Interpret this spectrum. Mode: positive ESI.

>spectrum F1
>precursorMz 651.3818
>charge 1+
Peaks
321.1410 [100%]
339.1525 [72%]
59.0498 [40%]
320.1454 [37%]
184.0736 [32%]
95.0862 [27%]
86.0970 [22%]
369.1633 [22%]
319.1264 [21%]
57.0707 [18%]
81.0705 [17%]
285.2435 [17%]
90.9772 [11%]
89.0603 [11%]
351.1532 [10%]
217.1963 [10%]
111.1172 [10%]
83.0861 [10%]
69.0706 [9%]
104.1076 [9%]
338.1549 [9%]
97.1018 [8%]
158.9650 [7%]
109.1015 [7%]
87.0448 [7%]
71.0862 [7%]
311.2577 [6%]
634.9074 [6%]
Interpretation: Low-mass fragments fit 111.1172 C8H15+, 109.1015 C8H13+, 104.1076 C5H14NO+, 97.1018 C7H13+, 95.0862 C7H11+, 89.0603 C4H9O2+, 87.0448 C4H7O2+, 86.0970 C5H12N+, 83.0861 C6H11+, 81.0705 C6H9+, 71.0862 C5H11+, 69.0706 C5H9+, 59.0498 C3H7O+, 57.0707 C4H9+. tR 65.6 min.

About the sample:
Organism: Bathymodiolus azoricus
Acquired on: Q Exactive
Preparation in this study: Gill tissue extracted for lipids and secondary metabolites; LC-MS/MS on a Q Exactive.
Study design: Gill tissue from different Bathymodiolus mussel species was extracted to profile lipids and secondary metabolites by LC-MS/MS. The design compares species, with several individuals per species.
Material: gill tissue
Dataset: Bathymodiolus comp
Tags: metabolomics
